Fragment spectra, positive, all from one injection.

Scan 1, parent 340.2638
{"mz": 340.2640, "int": 10}(precursor)  {"mz": 248.2012, "int": 13}(C16H26NO+)  {"mz": 205.1598, "int": 18}  {"mz": 178.8051, "int": 4}  {"mz": 141.1049, "int": 5}  {"mz": 91.0542, "int": 100}(C7H7+)  {"mz": 72.9793, "int": 4}
Annotation: Best ion formula, uncertain: C23H34NO+. Confidence 0.76. It comes off at 7.3 min.
Candidates for C23H33NO [M+H]+, with the chance of each: N-benzyl-6-(4-phenylbutoxy)hexan-1-amine, c1ccc(CCCCOCCCCCCNCc2ccccc2)cc1, p=0.20; 1-(9-benzyl-9-azabicyclo[3.3.1]nonan-3-yl)oct-7-en-1-one, C=CCCCCCC(=O)C1CC2CCCC(C1)N2Cc1ccccc1, p=0.06; 1-(8-benzyl-8-azabicyclo[3.2.1]octan-3-yl)non-8-en-1-one, C=CCCCCCCC(=O)C1CC2CCC(C1)N2Cc1ccccc1, p=0.05; O=C(CC1CCCCC1)C1CC2CCCC(C1)N2Cc1ccccc1, p=0.04; O=C(CCC1CCCCC1)C1CC2CCC(C1)N2Cc1ccccc1, p=0.03; something else, p=0.62

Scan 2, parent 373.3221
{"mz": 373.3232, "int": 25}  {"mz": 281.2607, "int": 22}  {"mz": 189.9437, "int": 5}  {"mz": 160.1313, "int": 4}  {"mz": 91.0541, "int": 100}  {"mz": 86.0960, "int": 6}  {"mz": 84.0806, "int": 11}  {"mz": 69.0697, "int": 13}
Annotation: Tentative formulas, best first: C24H41N2O+ 0.80. If right, neutral C24H40N2O, [M+H]+. Assuming C24H41N2O+: main product ions: 91.0541 C7H7+, 86.0960 C5H12N+, 84.0806 C5H10N+, 69.0697 C5H9+. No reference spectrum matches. It comes off at 7.3 min.

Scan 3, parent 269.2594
{"mz": 269.2588, "int": 70}(precursor)  {"mz": 85.0759, "int": 100}(C4H9N2+)  {"mz": 83.0854, "int": 6}(C6H11+)  {"mz": 69.0697, "int": 12}(C5H9+)  {"mz": 57.0699, "int": 4}(C4H9+)
Annotation: The ion is C16H33N2O+. This scan alone may not settle the call. Confidence 0.96. It comes off at 7.4 min.
Candidates for C16H32N2O [M+H]+, with the chance of each: 1-dodecyldiazinan-3-one, CCCCCCCCCCCCN1CCCC(=O)N1, p=0.07; N-pyrrolidin-1-yldodecanamide, CCCCCCCCCCCC(=O)NN1CCCC1, p=0.06; something else, p=0.87

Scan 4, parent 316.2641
{"mz": 316.2668, "int": 18}(precursor)  {"mz": 224.2031, "int": 19}  {"mz": 145.1820, "int": 6}  {"mz": 91.0547, "int": 100}(C7H7+)  {"mz": 67.0178, "int": 5}(C4H3O+)  {"mz": 58.0654, "int": 27}(C3H8N+)
Annotation: C21H34NO+; most likely C21H34NO as [M]+. No structure assigned. Likely class: Benzene and substituted derivatives. Confidence 0.86. It comes off at 7.2 min.
Candidates for C21H34NO [M]+, with the chance of each: C=CC(=O)CCCCCCCCC[N+](C)(C)Cc1ccccc1 (in silico), p=0.08; C=C(C)C(=O)CCCCCCCC[N+](C)(C)Cc1ccccc1 (in silico), p=0.04; C=CCCCCCCCCC(=O)C[N+](C)(C)Cc1ccccc1 (in silico), p=0.03; something else, p=0.85

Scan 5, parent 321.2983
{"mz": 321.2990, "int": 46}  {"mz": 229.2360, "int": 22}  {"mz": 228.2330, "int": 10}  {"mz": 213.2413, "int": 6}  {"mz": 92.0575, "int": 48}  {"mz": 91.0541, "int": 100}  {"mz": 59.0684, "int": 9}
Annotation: The ion is C21H38NO+. The selected precursor is its M+1 isotope peak. Confidence 0.98. It comes off at 7.2 min.

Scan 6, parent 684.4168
{"mz": 209.1178, "int": 12}(C12H17O3+)  {"mz": 177.1124, "int": 10}(C8H17O4+)  {"mz": 165.0912, "int": 38}(C10H13O2+)  {"mz": 147.0802, "int": 10}(C10H11O+)  {"mz": 133.0859, "int": 44}(C6H13O3+)  {"mz": 131.0704, "int": 5}(C6H11O3+)  {"mz": 121.0647, "int": 100}(C8H9O+)  {"mz": 93.0697, "int": 16}(C7H9+)  {"mz": 89.0595, "int": 63}(C4H9O2+)  {"mz": 87.0439, "int": 17}(C4H7O2+)
Annotation: Tentatively OCCOCCOCCOCCOCCOCCOCCOCCOCCOCCOCCOCCOCCOc1ccccc1 (C32H58O14, [M+NH4]+). Confidence 0.60. It comes off at 7.1 min.
Candidates for C32H58O14 [M+NH4]+, with the chance of each: OCCOCCOCCOCCOCCOCCOCCOCCOCCOCCOCCOCCOCCOc1ccccc1, p=0.60; something else, p=0.40

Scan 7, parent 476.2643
{"mz": 279.1256, "int": 9}  {"mz": 151.0755, "int": 20}(C9H11O2+)  {"mz": 135.0804, "int": 43}(C9H11O+)  {"mz": 133.0647, "int": 7}(C9H9O+)  {"mz": 129.0544, "int": 5}(C6H9O3+)  {"mz": 119.0854, "int": 100}(C9H11+)  {"mz": 111.0228, "int": 5}  {"mz": 107.0854, "int": 17}(C8H11+)  {"mz": 97.9962, "int": 5}  {"mz": 69.0334, "int": 6}(C4H5O+)
Annotation: Best ion formula, uncertain: C26H38NO7+. Confidence 0.61. It comes off at 7.2 min.

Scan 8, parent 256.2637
{"mz": 205.8809, "int": 42}  {"mz": 186.1042, "int": 34}  {"mz": 143.0732, "int": 38}  {"mz": 130.0648, "int": 73}  {"mz": 98.0961, "int": 28}(C6H12N+)  {"mz": 81.0696, "int": 34}(C6H9+)  {"mz": 69.0698, "int": 32}(C5H9+)  {"mz": 57.0694, "int": 26}(C4H9+)  {"mz": 57.0335, "int": 100}(C3H5O+)  {"mz": 55.0543, "int": 54}(C4H7+)
Annotation: Best ion formula, uncertain: C16H34NO+. Confidence 0.85. It comes off at 7.1 min.

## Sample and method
Sample origin: Escherichia coli
MS platform: Orbitrap ID-X
Method: Orbitrap ID-X LC-MS/MS
Extract: butanol
Project: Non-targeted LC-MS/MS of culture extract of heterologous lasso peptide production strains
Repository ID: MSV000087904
